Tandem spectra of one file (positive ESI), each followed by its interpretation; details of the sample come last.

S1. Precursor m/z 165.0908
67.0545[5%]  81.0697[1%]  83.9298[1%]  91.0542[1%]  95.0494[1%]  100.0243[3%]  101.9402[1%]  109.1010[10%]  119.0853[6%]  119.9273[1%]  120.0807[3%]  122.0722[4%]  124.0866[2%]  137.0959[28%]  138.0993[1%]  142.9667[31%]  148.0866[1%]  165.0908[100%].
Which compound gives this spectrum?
The ion is C10H13O2+. Elutes at 4.6 min.
Fragment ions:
m/z 67.0545 C5H7+
m/z 109.1010 C8H13+
m/z 119.0853 C9H11+
m/z 122.0722 C8H10O+•
m/z 137.0959 C9H13O+
m/z 165.0908 precursor

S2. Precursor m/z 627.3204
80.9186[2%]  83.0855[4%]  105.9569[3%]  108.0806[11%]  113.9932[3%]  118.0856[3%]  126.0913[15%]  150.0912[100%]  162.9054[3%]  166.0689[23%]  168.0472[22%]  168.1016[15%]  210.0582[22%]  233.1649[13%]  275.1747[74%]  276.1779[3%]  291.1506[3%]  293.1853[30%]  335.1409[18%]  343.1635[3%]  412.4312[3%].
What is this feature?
Tentative composition C33H47N4O6S+. Elutes at 4.6 min.
Fragment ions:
m/z 108.0806 C7H10N+
m/z 126.0913 C7H12NO+
m/z 150.0912 C9H12NO+
m/z 166.0689 C9H12NS+
m/z 168.0472 C8H10NOS+
m/z 168.1016 C9H14NO2+
m/z 210.0582 C10H12NO2S+
m/z 233.1649 C14H21N2O+
m/z 275.1747 C16H23N2O2+
m/z 293.1853 C16H25N2O3+

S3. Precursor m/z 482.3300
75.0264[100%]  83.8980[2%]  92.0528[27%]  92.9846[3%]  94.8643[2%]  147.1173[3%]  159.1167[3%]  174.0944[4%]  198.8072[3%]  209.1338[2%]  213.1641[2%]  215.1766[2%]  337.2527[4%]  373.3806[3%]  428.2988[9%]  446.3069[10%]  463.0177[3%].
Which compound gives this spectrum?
Tentatively CSCCNC(=O)CCC(C)C1CCC2C3C(O)C(O)C4CC(O)CCC4(C)C3CCC12C or a related isomer (C27H47NO4S, [M+H]+). Elutes at 4.7 min.
Fragment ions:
m/z 75.0264 C3H7S+
m/z 92.0528 C3H10NS+
m/z 174.0944 C8H16NOS+
m/z 337.2527 C24H33O+
m/z 428.2988 C27H42NOS+
m/z 446.3069 C27H44NO2S+
Ranked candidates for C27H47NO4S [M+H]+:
CSCCNC(=O)CCC(C)C1CCC2C3C(O)C(O)C4CC(O)CCC4(C)C3CCC12C, p=0.41
CSCCNC(=O)CCC(C)C1CCC2C3C(O)CC4CC(O)CCC4(C)C3CC(O)C12C, p=0.23
other, p=0.36

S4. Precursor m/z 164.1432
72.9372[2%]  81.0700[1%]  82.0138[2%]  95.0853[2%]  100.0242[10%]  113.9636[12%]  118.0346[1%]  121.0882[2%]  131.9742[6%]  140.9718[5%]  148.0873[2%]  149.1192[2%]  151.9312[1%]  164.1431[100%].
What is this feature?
The ion is C11H18N+. This scan alone may not settle the call. Elutes at 4.7 min.

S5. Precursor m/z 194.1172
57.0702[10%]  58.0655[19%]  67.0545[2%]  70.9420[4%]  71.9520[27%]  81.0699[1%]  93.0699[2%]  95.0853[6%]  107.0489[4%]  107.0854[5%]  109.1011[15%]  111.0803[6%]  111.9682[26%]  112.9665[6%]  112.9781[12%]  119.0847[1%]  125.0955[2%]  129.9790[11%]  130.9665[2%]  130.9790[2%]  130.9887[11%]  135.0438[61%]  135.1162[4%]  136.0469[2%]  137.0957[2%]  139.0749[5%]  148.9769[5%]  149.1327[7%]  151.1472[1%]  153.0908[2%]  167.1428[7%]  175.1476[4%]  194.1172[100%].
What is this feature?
Likely formula C11H16NO2 ([M]+, ion C11H16NO2+). Elutes at 4.8 min.
Fragment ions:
m/z 57.0702 C4H9+
m/z 58.0655 C3H8N+
m/z 95.0853 C7H11+
m/z 107.0489 C7H7O+
m/z 107.0854 C8H11+
m/z 109.1011 C8H13+
m/z 111.0803 C7H11O+
m/z 135.0438 C8H7O2+
m/z 135.1162 C10H15+
m/z 139.0749 C8H11O2+
m/z 194.1172 precursor
Ranked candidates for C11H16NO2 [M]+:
(4-carboxyphenyl)methyl-trimethylazanium, C[N+](C)(C)Cc1ccc(C(=O)O)cc1, p=0.48
(3-carboxyphenyl)methyl-trimethylazanium, C[N+](C)(C)Cc1cccc(C(=O)O)c1, p=0.03
other, p=0.49

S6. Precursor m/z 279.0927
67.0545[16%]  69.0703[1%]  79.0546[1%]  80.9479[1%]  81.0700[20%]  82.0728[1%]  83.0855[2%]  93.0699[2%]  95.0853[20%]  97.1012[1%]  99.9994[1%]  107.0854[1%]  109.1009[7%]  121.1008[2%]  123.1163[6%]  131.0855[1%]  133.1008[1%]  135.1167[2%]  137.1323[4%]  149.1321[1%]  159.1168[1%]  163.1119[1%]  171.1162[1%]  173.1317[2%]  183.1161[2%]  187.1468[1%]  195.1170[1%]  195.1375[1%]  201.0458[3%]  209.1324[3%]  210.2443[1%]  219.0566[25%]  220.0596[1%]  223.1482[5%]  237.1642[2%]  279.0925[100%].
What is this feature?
The ion is C18H16OP+. Elutes at 4.8 min.

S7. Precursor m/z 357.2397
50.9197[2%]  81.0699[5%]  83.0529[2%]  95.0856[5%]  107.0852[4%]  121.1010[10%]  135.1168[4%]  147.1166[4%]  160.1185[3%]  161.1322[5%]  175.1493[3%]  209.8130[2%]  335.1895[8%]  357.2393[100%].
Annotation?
Tentative composition C21H34NaO3+. This ion alone may not settle the call. Elutes at 4.8 min.
Fragment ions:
m/z 81.0699 C6H9+
m/z 95.0856 C7H11+
m/z 107.0852 C8H11+
m/z 121.1010 C9H13+
m/z 135.1168 C10H15+
m/z 147.1166 C11H15+
m/z 161.1322 C12H17+
m/z 357.2393 precursor

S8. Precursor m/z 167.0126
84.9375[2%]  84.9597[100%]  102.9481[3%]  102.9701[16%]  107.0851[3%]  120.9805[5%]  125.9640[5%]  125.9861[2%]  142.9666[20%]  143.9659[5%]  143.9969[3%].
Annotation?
Likely inorganic or metal-containing ion. Elutes at 4.8 min.

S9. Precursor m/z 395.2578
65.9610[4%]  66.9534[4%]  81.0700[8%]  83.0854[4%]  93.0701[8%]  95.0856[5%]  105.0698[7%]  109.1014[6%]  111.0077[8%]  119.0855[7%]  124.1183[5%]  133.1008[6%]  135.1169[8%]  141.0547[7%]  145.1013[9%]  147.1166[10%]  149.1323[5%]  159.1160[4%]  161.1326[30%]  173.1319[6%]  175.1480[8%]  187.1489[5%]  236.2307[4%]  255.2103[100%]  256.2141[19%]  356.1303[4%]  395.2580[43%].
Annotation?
Tentative composition C26H35O3+. This ion alone may not settle the call. Elutes at 4.9 min.
Fragment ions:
m/z 81.0700 C6H9+
m/z 83.0854 C6H11+
m/z 93.0701 C7H9+
m/z 95.0856 C7H11+
m/z 105.0698 C8H9+
m/z 109.1014 C8H13+
m/z 111.0077 C5H3O3+
m/z 119.0855 C9H11+
m/z 133.1008 C10H13+
m/z 135.1169 C10H15+
m/z 141.0547 C7H9O3+
m/z 145.1013 C11H13+
m/z 147.1166 C11H15+
m/z 149.1323 C11H17+
m/z 159.1160 C12H15+
m/z 161.1326 C12H17+
m/z 173.1319 C13H17+
m/z 175.1480 C13H19+
m/z 255.2103 C19H27+
m/z 395.2580 precursor

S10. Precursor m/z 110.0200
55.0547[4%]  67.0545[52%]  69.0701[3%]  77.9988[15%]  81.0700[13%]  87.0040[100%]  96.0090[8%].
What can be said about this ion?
Probably not a sample metabolite as such: magnesium adduct ion, MgC2H4N3O+. This scan alone may not settle the call. Elutes at 4.9 min.

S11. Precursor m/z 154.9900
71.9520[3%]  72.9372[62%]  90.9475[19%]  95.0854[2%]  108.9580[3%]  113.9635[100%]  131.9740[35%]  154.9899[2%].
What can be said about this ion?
Likely inorganic or metal-containing ion. Elutes at 4.9 min.

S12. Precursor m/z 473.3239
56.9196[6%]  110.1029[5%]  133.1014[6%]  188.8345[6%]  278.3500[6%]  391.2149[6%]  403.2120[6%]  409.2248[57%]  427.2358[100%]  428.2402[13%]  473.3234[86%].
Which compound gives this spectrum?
Tentative composition C29H45O5+. This scan alone may not settle the call. Much of the strong signal is not assigned to this ion. Elutes at 4.9 min.

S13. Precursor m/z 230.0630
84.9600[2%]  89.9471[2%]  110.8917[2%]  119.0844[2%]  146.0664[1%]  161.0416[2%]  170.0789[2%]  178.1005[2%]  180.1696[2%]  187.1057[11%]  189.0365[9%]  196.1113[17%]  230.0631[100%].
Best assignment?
Tentative composition C13H12NOS+. This scan alone may not settle the call. Elutes at 4.9 min.

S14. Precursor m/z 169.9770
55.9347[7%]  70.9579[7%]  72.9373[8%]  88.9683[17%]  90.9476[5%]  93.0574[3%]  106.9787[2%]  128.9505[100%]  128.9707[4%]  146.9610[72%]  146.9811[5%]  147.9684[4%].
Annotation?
Likely inorganic or metal-containing ion. Elutes at 5.0 min.

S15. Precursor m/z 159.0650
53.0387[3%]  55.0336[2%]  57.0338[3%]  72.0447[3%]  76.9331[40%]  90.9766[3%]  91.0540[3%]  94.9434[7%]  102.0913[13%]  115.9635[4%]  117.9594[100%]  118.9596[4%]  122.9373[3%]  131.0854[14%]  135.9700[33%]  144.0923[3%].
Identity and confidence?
Likely inorganic or metal-containing ion. Elutes at 5.0 min.

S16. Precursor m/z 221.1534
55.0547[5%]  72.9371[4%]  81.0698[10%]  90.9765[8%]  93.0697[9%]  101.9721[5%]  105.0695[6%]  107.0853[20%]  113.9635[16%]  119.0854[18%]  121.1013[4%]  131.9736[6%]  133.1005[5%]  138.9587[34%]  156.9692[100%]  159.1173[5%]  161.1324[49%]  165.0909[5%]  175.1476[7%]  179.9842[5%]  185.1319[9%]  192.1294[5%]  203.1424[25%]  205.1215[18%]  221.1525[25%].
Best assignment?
Likely formula C14H20O2 ([M+H]+, ion C14H21O2+). Elutes at 5.0 min.

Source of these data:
Organism: Rattus
Acquired on: Q Exactive
Preparation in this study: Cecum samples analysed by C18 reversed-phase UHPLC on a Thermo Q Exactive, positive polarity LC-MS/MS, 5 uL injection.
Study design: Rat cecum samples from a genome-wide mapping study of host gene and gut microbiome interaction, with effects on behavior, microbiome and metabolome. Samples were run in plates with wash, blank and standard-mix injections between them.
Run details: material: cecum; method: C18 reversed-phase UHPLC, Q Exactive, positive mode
Project: SEED - Rat Cecum
MassIVE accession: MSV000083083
